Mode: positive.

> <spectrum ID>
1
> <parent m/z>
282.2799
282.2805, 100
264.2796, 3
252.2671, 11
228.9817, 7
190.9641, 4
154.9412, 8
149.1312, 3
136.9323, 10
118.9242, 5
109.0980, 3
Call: C18H36NO+; most likely C18H35NO as [M+H]+. No structure assigned. RT = 415 s

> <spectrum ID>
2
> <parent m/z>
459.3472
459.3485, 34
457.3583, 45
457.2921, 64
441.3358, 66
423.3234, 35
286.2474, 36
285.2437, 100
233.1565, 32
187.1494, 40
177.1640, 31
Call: The ion is C29H47O4+. RT = 408 s

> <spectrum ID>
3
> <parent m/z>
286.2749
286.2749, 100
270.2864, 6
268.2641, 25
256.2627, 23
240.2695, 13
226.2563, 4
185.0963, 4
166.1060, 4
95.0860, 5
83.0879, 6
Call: C17H36NO2+; most likely C17H35NO2 as [M+H]+. No structure assigned. RT = 411 s.
Peaks:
  m/z 95.0860 C7H11+
  m/z 240.2695 C16H34N+
  m/z 256.2627 C16H34NO+
  m/z 268.2641 C17H34NO+
  m/z 286.2749 C17H36NO2+ (precursor)

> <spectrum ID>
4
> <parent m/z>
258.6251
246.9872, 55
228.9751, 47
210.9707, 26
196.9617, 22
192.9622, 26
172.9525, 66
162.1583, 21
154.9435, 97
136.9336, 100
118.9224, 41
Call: Reads as inorganic or metal-containing ion. RT = 421 s

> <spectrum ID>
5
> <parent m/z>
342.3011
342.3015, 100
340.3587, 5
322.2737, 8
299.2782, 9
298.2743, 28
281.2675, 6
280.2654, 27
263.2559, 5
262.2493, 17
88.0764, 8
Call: Ion formula probably C20H40NO3+. RT = 418 s.
Peaks:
  m/z 88.0764 C4H10NO+
  m/z 280.2654 C18H34NO+
  m/z 298.2743 C18H36NO2+
  m/z 342.3015 C20H40NO3+ (precursor)

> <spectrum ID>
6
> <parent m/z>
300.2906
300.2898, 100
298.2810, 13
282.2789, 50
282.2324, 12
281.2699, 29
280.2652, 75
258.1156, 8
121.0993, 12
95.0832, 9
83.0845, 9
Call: The ion is C18H38NO2+. RT = 400 s

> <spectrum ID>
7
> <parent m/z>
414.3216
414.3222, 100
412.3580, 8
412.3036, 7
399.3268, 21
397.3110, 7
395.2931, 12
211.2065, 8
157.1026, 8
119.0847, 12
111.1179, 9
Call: The ion is C23H44NO5+. A better scan would help confirm this. RT = 399 s

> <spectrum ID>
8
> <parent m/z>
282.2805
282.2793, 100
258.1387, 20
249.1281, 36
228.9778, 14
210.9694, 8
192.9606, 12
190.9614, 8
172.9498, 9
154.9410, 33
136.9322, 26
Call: The ion is C18H36NO+. A better scan would help confirm this. Much of the strong signal is not assigned to this ion. RT = 419 s

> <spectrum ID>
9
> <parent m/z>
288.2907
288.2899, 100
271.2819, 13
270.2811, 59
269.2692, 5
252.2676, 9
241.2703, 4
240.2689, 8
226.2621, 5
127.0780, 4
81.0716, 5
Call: C17H38NO2+; most likely C17H37NO2 as [M+H]+. No structure assigned. RT = 396 s.
Peaks:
  m/z 240.2689 C16H34N+
  m/z 252.2676 C17H34N+
  m/z 270.2811 C17H36NO+
  m/z 288.2899 C17H38NO2+ (precursor)

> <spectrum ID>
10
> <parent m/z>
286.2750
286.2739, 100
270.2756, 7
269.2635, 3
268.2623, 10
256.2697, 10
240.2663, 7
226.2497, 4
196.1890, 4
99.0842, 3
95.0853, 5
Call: The ion is C17H36NO2+. RT = 410 s

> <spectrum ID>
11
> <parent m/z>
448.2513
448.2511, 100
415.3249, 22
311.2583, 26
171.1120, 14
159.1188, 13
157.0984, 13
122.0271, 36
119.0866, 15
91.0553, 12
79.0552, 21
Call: Ion formula probably C25H38NO4S+. A better scan would help confirm this. RT = 399 s

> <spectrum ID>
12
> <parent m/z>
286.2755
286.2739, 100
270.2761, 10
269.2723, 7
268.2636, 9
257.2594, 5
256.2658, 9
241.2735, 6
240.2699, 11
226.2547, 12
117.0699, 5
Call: The ion is C17H36NO2+. RT = 409 s

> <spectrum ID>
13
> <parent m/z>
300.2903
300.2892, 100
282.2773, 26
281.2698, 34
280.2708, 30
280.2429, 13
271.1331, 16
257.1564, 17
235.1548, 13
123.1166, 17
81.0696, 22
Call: The ion is C18H38NO2+. RT = 401 s

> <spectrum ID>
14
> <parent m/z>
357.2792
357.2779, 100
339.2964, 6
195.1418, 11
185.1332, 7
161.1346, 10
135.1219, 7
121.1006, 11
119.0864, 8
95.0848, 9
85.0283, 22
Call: The ion is C24H37O2+. RT = 397 s

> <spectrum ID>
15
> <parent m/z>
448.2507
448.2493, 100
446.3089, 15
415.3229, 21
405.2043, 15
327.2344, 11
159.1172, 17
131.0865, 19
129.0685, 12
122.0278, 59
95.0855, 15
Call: Ion formula probably C25H38NO4S+. A better scan would help confirm this. RT = 398 s.
Peaks:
  m/z 95.0855 C7H11+
  m/z 122.0278 C3H8NO2S+
  m/z 131.0865 C10H11+
  m/z 159.1172 C12H15+
  m/z 448.2493 C25H38NO4S+ (precursor)

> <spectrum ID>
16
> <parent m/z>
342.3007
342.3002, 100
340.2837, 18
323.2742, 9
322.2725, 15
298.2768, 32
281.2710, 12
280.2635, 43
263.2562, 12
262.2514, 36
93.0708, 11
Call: Ion formula probably C20H40NO3+. A better scan would help confirm this. RT = 417 s

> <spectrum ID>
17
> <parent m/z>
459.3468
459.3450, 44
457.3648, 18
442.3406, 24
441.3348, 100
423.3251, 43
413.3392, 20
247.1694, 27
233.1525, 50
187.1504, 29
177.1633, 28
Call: C29H47O4+; most likely C29H46O4 as [M+H]+. No structure assigned. Class: Prenol lipids. RT = 405 s.
Peaks:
  m/z 177.1633 C13H21+
  m/z 233.1525 C15H21O2+
  m/z 247.1694 C16H23O2+
  m/z 423.3251 C29H43O2+
  m/z 441.3348 C29H45O3+
  m/z 459.3450 C29H47O4+ (precursor)

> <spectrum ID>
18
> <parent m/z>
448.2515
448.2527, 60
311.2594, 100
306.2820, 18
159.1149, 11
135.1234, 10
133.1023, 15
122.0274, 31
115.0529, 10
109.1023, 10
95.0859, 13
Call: Ion formula probably C25H38NO4S+. A better scan would help confirm this. RT = 400 s.
Peaks:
  m/z 95.0859 C7H11+
  m/z 109.1023 C8H13+
  m/z 122.0274 C3H8NO2S+
  m/z 133.1023 C10H13+
  m/z 311.2594 C19H35O3+
  m/z 448.2527 C25H38NO4S+ (precursor)

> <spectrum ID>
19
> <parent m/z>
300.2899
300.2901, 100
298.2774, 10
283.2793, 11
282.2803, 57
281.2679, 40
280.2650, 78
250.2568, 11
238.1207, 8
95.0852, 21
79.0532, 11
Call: The ion is C18H38NO2+. RT = 398 s

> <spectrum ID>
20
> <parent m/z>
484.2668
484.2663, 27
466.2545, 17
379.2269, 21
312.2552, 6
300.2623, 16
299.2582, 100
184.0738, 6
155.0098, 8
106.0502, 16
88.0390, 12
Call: A weak lead: LPS 15:0, C21H42NO9P, [M+H]+. RT = 406 s.
Peaks:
  m/z 88.0390 C3H6NO2+
  m/z 106.0502 C3H8NO3+
  m/z 155.0098 C3H8O5P+
  m/z 184.0738 C5H15NO4P+
  m/z 299.2582 C18H35O3+
  m/z 312.2552 C18H34NO3+
  m/z 379.2269 C18H36O6P+
  m/z 466.2545 C21H41NO8P+
  m/z 484.2663 C21H43NO9P+ (precursor)

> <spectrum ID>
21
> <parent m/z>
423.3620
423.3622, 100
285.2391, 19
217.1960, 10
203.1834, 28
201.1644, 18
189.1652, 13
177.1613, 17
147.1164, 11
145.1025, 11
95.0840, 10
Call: Ion formula probably C30H47O+. RT = 407 s

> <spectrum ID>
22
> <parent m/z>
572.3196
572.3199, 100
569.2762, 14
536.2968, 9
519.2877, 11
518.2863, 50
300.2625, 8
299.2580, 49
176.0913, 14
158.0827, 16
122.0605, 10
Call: Mass differences fit 2 H2O to 536.2968, 3 H2O to 518.2863. RT = 408 s

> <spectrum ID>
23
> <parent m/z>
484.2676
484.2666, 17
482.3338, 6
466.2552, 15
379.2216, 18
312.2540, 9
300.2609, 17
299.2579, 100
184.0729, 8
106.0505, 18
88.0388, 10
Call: A weak lead: LPS 15:0, C21H42NO9P, [M+H]+. RT = 405 s.
Peaks:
  m/z 88.0388 C3H6NO2+
  m/z 106.0505 C3H8NO3+
  m/z 184.0729 C5H15NO4P+
  m/z 299.2579 C18H35O3+
  m/z 312.2540 C18H34NO3+
  m/z 466.2552 C21H41NO8P+
  m/z 484.2666 C21H43NO9P+ (precursor)

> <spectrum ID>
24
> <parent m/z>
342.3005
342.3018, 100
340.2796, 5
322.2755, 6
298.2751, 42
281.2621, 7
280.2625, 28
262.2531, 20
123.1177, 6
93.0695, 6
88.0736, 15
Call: C20H40NO3+; most likely C20H39NO3 as [M+H]+. No structure assigned. RT = 419 s.
Peaks:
  m/z 93.0695 C7H9+
  m/z 123.1177 C9H15+
  m/z 262.2531 C18H32N+
  m/z 280.2625 C18H34NO+
  m/z 298.2751 C18H36NO2+
  m/z 342.3018 C20H40NO3+ (precursor)

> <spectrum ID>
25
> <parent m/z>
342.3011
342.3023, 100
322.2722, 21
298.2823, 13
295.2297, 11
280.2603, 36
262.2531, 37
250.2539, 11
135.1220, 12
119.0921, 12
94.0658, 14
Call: The ion is C20H40NO3+. RT = 422 s

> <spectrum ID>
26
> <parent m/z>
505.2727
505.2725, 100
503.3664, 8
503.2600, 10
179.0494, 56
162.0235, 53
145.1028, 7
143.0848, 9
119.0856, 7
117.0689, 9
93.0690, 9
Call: Ion formula probably C27H41N2O5S+. RT = 397 s

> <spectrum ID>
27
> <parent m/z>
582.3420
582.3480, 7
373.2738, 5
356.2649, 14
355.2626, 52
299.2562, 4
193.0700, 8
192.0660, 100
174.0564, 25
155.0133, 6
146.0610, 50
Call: C34H48NO7+; most likely C34H47NO7 as [M+H]+. No structure assigned. A better scan would help confirm this. RT = 418 s.
Possible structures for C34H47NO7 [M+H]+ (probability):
  CC(CCC(=O)O)C1CCC2C3C(O)CC4CC(OC(=O)CC5C(=O)Nc6ccccc65)CCC4(C)C3CC(O)C12C (in silico), p=12%
  something else, p=88%
Peaks:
  m/z 146.0610 C9H8NO+
  m/z 174.0564 C10H8NO2+
  m/z 192.0660 C10H10NO3+
  m/z 355.2626 C24H35O2+
  m/z 373.2738 C24H37O3+
  m/z 582.3480 C34H48NO7+ (precursor)

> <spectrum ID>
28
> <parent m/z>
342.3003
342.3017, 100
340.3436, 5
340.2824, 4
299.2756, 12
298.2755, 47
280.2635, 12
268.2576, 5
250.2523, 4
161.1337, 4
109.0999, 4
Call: Ion formula probably C20H40NO3+. RT = 411 s.
Peaks:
  m/z 161.1337 C12H17+
  m/z 250.2523 C17H32N+
  m/z 280.2635 C18H34NO+
  m/z 298.2755 C18H36NO2+
  m/z 342.3017 C20H40NO3+ (precursor)

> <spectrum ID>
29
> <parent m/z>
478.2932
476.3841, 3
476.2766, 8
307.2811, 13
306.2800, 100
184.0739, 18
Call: [M+H]+ of C23H44NO7P; a weak lead is GP-NAE 18:2, CCCCCC=CCC=CCCCCCCCC(=O)NCCOP(=O)(O)OCC(O)CO or something close to it. Class: Glycerophospholipids. RT = 415 s.
Possible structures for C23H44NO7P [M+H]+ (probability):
  GP-NAE 18:2, CCCCCC=CCC=CCCCCCCCC(=O)NCCOP(=O)(O)OCC(O)CO, p=55%
  something else, p=45%
Peaks:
  m/z 184.0739 C5H15NO4P+
  m/z 306.2800 C20H36NO+

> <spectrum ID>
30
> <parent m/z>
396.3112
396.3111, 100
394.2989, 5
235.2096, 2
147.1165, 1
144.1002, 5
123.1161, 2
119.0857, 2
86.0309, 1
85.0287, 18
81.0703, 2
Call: The ion is C23H42NO4+. A better scan would help confirm this. RT = 410 s.
Peaks:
  m/z 81.0703 C6H9+
  m/z 85.0287 C4H5O2+
  m/z 119.0857 C9H11+
  m/z 123.1161 C9H15+
  m/z 147.1165 C11H15+
  m/z 396.3111 C23H42NO4+ (precursor)

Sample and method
Organism: Mus musculus
MS platform: maXis
Preparation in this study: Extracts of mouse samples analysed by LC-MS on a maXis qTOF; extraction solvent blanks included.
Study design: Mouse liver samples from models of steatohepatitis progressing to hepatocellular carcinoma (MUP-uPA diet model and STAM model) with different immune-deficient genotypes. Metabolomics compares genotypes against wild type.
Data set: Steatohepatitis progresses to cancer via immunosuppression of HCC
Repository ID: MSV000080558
